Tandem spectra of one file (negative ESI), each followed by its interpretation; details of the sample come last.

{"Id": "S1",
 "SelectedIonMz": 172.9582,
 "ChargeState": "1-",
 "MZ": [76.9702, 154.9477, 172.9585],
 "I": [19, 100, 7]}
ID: Ion formula probably C2H5O5S2-. This ion alone may not settle the call. Confidence 0.89. tR 990 s. Energy setting: 77.
Annotated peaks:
- 76.9702 CHO2S- (CH4O3S lost)
- 154.9477 C2H3O4S2- (H2O lost)
- 172.9585 precursor

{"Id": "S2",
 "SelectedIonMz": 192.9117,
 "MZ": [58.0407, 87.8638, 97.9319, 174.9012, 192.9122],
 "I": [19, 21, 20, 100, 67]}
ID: Reads as inorganic or metal-containing ion. Confidence 0.80. tR 990 s. Energy setting: 77.

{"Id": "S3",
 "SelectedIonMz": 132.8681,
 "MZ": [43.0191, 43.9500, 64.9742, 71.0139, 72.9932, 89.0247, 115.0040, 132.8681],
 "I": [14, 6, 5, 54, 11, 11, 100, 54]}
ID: No confident formula. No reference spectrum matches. The spectrum may be mixed. tR 990 s. Energy setting: 77.

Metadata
MS platform: Thermo Orbitrap Exploris 240
This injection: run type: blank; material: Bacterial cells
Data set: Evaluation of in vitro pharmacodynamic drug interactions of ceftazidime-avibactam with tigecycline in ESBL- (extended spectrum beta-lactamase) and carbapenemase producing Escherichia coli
